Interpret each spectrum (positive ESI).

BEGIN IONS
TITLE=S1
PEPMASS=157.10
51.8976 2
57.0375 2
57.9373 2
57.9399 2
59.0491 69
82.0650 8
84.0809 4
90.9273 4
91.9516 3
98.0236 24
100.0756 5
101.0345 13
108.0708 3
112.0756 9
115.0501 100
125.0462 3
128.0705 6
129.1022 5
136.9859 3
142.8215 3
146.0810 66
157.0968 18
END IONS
Formula: undetermined. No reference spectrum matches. tR 14.9 min.

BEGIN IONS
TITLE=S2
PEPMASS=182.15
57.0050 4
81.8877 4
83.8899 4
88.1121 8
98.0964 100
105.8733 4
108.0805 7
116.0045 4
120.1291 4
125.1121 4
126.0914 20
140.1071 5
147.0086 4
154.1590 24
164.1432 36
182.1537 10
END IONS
Small ions: 88.1121 C5H14N+. Formula: undetermined. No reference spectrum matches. tR 15.1 min.

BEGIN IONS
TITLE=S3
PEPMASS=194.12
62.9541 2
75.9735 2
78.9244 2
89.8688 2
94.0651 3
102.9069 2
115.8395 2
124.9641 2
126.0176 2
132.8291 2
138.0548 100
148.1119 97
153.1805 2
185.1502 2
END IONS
Formula: undetermined. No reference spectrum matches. tR 15.1 min.

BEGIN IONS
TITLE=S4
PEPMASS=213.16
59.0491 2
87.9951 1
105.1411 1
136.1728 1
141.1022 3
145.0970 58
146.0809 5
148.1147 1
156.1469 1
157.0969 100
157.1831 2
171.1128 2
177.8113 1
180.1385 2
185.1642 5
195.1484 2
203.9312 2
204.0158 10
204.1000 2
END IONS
Small ions: 157.0969 C7H13N2O2+, 145.0970 C6H13N2O2+. Formula: undetermined. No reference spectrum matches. tR 15.4 min.

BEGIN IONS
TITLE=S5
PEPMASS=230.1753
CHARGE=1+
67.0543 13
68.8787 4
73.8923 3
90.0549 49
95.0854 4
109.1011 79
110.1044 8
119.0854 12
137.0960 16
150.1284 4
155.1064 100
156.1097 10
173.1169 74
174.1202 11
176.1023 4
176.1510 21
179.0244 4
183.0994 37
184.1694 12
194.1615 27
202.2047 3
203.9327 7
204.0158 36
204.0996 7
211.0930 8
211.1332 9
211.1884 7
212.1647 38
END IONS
Small ions: 173.1169 C9H17O3+, 155.1064 C9H15O2+, 109.1011 C8H13+, 90.0549 C3H8NO2+, 67.0543 C5H7+. Formula: undetermined. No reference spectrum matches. tR 15.5 min.

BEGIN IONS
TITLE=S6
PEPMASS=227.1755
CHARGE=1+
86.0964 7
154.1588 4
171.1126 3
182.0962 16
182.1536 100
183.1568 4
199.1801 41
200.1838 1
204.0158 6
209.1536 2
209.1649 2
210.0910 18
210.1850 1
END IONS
Small ions: 86.0964 C5H12N+. Formula: undetermined. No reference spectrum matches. tR 15.6 min.

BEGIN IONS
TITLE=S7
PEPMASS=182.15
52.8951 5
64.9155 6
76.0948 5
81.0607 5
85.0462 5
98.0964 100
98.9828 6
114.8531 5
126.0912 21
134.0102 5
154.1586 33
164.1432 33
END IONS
Formula: undetermined. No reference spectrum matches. tR 16.4 min.

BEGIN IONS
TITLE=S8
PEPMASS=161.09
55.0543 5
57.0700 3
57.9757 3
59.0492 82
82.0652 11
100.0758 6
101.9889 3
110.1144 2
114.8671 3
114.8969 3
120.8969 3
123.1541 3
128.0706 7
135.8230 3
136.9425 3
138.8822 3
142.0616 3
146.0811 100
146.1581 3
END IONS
Small ions: 146.0811 C6H12NO3+. Formula: undetermined. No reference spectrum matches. tR 16.6 min.

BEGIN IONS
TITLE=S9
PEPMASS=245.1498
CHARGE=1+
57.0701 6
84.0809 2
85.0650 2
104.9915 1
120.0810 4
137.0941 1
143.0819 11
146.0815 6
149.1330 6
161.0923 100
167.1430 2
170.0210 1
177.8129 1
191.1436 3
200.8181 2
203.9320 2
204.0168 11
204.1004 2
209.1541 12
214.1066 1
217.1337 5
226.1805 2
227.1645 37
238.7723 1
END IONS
Small ions: 161.0923 C6H13N2O3+, 146.0815 C6H12NO3+, 57.0701 C4H9+. Formula: undetermined. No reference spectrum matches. tR 16.9 min.

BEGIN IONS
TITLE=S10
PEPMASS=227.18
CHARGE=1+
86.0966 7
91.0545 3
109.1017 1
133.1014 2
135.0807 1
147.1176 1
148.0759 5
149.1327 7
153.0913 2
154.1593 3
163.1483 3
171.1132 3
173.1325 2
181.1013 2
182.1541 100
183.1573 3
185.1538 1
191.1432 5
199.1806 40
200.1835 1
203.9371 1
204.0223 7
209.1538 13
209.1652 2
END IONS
Small ions: 149.1327 C11H17+. Formula: undetermined. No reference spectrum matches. tR 17.1 min.

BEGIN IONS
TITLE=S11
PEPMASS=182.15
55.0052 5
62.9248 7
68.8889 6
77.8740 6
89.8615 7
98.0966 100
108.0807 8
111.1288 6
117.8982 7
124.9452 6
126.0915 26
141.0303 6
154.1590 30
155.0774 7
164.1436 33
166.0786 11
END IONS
Formula: undetermined. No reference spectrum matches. tR 17.1 min.

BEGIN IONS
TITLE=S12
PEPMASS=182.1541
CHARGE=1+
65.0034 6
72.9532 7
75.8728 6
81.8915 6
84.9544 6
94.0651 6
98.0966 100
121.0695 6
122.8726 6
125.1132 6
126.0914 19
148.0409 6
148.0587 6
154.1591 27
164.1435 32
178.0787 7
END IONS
Small ions: 164.1435 C11H18N+, 154.1591 C10H20N+, 126.0914 C7H12NO+, 98.0966 C6H12N+, 94.0651 C6H8N+. Formula: undetermined. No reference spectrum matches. tR 17.6 min.

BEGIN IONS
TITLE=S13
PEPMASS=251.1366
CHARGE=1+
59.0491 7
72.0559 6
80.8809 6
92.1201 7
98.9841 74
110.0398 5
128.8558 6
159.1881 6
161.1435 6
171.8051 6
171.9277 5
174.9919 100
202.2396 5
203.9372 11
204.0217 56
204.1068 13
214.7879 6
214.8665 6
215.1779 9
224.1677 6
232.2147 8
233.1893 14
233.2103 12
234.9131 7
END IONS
Small ions: 72.0559 C2H6N3+, 59.0491 C3H7O+. Formula: undetermined. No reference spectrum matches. tR 18.3 min.

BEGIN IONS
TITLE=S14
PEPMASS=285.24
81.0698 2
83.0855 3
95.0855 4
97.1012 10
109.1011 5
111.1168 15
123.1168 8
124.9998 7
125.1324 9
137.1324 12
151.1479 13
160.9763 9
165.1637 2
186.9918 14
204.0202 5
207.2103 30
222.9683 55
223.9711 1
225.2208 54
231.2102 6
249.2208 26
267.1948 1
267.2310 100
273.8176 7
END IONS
Formula: undetermined. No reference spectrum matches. tR 18.9 min.

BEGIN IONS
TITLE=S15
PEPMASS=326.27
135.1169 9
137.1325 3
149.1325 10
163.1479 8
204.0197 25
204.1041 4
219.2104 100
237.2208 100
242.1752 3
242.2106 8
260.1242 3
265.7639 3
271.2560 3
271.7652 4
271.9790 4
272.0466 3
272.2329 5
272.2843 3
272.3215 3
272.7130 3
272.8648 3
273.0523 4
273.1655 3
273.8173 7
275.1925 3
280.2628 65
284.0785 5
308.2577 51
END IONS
Small ions: 163.1479 C12H19+, 149.1325 C11H17+, 135.1169 C10H15+. Formula: undetermined. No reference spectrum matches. tR 18.9 min.

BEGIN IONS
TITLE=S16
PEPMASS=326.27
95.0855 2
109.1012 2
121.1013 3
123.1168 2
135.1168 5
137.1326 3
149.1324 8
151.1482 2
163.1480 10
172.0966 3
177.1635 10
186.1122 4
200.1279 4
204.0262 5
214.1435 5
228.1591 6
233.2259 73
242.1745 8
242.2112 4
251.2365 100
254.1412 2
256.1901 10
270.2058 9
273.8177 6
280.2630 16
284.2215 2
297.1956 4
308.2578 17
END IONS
Small ions: 163.1480 C12H19+, 149.1324 C11H17+, 135.1168 C10H15+. Formula: undetermined. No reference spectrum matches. tR 19.9 min.

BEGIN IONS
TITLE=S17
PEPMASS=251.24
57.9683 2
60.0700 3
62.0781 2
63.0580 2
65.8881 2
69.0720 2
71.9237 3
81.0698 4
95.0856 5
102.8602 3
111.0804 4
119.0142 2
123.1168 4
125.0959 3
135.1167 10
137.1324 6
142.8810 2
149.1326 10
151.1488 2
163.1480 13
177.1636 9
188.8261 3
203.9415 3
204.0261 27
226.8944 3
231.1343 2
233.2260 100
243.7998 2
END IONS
Formula: undetermined. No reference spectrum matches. tR 19.9 min.

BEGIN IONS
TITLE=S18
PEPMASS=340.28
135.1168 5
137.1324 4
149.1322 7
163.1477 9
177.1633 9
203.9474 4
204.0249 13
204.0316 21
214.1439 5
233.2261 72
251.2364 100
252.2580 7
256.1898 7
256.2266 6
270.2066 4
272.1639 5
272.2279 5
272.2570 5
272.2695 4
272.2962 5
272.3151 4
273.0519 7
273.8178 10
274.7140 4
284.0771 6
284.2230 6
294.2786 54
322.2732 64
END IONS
Small ions: 135.1168 C10H15+. Formula: undetermined. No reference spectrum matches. tR 20.2 min.

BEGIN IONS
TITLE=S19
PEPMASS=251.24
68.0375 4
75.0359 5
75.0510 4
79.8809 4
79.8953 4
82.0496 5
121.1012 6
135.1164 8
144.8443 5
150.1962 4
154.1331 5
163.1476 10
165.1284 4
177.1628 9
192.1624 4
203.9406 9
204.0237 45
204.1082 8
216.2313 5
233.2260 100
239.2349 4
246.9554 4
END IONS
Formula: undetermined. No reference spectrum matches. tR 20.7 min.

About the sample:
Species named by the depositors: Bacteria
Instrument: LTQ Orbitrap
This injection: medium: ISP-2 broth with sea salt; strain: isolate KP137; material: fermentation extract (cells and resin, ethyl acetate); method: LTQ Orbitrap positive mode
Data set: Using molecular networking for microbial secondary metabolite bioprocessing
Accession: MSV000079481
